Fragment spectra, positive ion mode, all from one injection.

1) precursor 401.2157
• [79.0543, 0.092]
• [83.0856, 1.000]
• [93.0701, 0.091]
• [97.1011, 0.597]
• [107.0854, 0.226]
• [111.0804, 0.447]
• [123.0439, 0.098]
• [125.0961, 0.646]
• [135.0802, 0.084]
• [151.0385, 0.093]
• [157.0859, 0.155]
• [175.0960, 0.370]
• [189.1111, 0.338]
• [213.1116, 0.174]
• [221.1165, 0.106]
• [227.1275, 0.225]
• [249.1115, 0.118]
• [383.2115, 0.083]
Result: Tentative composition C20H33O8+. RT 245 s.

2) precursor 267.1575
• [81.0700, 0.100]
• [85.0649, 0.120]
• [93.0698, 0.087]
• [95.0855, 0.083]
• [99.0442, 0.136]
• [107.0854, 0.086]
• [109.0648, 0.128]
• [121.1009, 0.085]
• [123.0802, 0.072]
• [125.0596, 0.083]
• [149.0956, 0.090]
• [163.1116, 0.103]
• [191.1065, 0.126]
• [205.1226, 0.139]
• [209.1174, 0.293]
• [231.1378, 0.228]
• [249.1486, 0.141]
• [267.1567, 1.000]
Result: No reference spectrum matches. No formula scored well. Low-mass fragments fit 109.0648 C7H9O+, 99.0442 C5H7O2+, 85.0649 C5H9O+. RT 256 s.

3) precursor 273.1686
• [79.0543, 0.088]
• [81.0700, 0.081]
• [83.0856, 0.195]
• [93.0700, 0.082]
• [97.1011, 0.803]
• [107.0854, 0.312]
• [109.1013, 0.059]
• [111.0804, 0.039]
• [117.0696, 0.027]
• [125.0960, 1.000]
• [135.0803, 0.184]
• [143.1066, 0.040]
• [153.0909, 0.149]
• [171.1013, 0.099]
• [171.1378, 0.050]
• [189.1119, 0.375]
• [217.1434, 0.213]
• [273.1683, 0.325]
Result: C14H25O5+; most likely C14H24O5 as [M+H]+. No structure assigned. RT 240 s.

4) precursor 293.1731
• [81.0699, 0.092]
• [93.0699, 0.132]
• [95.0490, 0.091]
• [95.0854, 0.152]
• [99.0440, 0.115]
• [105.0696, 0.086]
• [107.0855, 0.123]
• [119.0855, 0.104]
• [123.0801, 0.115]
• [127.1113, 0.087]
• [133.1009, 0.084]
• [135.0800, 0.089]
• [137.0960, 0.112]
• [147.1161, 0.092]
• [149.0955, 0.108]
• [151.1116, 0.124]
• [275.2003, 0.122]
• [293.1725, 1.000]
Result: Tentative composition C15H26NaO4+. May be an in-source fragment. RT 259 s.

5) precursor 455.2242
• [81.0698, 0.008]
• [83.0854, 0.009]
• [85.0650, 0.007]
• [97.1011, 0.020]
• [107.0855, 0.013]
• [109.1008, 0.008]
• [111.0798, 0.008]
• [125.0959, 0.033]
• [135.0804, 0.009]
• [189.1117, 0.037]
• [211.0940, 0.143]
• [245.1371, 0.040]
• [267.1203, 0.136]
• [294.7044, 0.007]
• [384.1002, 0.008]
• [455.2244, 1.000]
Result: Tentative composition C21H36NaO9+. RT 258 s.

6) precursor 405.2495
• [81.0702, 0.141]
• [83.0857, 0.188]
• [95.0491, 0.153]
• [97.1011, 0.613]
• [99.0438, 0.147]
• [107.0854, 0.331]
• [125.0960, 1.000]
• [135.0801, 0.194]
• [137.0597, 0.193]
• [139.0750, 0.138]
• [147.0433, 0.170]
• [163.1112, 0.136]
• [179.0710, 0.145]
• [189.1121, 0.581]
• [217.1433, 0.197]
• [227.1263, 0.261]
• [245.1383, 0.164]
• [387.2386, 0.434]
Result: Tentative composition C20H37O8+. RT 251 s.

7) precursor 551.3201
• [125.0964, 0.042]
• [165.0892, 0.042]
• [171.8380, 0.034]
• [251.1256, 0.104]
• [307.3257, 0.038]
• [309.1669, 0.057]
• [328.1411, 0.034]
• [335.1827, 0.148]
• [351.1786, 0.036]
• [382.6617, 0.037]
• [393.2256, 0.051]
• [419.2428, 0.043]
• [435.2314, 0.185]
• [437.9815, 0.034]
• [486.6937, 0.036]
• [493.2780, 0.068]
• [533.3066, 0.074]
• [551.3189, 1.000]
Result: Tentative composition C28H48NaO9+. A better scan would help confirm this. RT 251 s.

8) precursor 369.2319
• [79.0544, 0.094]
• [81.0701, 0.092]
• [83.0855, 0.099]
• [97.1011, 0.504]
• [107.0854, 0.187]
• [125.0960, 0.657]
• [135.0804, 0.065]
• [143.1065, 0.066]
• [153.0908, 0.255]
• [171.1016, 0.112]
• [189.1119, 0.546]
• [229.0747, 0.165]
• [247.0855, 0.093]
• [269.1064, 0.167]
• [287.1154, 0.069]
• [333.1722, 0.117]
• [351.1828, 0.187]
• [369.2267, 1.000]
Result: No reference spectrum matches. No formula scored well. Low-mass fragments fit 125.0960 C8H13O+, 107.0854 C8H11+, 97.1011 C7H13+. RT 250 s.

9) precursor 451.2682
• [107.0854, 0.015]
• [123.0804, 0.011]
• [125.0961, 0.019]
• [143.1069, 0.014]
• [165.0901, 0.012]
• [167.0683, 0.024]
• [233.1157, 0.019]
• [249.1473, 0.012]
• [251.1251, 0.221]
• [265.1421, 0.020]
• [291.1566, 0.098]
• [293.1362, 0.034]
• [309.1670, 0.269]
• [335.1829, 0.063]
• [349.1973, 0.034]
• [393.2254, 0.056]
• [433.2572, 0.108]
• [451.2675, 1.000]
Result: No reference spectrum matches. Formula candidates: C23H40NaO7+ (87% of fragment height). Precursor loses H2O to 433.2572. Low-mass fragments fit 143.1069 C8H15O2+, 125.0961 C8H13O+, 107.0854 C8H11+. RT 246 s.

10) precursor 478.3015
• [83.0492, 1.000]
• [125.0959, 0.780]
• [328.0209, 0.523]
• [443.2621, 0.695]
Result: Tentative composition C23H44NO9+. A better scan would help confirm this. RT 260 s.

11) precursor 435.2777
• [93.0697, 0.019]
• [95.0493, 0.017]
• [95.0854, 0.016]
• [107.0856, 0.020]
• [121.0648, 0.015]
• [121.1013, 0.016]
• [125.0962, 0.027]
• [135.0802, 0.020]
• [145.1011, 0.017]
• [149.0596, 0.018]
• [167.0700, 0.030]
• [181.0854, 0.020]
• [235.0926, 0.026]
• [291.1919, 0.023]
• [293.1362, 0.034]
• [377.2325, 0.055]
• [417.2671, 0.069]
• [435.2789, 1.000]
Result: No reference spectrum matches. No formula scored well. Precursor loses H2O to 417.2671. Low-mass fragments fit 135.0802 C9H11O+, 125.0962 C8H13O+, 107.0856 C8H11+. RT 254 s.

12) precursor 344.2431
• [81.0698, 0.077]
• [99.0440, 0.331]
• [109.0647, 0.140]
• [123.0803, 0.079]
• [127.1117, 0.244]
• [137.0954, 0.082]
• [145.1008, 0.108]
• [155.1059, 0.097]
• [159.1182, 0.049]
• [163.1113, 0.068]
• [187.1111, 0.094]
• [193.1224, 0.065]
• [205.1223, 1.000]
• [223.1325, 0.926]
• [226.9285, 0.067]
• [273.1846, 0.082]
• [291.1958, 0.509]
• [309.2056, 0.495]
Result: C18H34NO5+; most likely C18H30O5 as [M+NH4]+. No structure assigned. Some main peaks are unassigned, so the spectrum may be mixed. RT 242 s.

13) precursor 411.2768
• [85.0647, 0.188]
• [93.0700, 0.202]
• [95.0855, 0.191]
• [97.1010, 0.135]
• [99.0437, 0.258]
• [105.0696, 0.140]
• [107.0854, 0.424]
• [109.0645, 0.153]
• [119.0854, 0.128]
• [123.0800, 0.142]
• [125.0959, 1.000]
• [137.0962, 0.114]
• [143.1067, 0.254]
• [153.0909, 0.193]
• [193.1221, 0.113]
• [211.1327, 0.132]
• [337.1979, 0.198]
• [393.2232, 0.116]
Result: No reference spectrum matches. Formula candidates: C20H43O6S+ (91% of fragment height). Low-mass fragments fit 125.0959 C8H13O+, 107.0854 C8H11+, 99.0437 C5H7O2+. RT 241 s.

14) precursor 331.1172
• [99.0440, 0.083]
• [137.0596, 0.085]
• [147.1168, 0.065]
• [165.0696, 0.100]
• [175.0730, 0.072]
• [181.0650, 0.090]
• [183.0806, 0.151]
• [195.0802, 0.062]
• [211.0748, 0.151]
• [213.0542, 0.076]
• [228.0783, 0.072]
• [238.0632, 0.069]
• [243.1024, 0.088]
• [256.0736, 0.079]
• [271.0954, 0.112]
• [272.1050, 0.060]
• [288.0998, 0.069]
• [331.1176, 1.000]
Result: C18H19O6+; most likely C18H18O6 as [M+H]+. No structure assigned. A better scan would help confirm this. RT 257 s.

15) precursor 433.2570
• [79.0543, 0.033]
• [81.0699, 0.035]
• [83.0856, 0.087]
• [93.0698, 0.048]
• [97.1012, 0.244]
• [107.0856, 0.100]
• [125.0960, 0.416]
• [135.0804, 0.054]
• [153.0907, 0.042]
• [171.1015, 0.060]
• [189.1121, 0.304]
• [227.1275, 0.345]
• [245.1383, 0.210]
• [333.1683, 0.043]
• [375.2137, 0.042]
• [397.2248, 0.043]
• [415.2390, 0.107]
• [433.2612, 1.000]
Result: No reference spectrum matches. Formula candidates: C25H37O6+ (88% of fragment height). Low-mass fragments fit 125.0960 C8H13O+, 107.0856 C8H11+, 97.1012 C7H13+. RT 256 s.

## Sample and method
Species named by the depositors: Homo sapiens
Mass spectrometer: Q Exactive
Sample: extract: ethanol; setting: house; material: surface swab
Project: Homechem LCMS data
Accession: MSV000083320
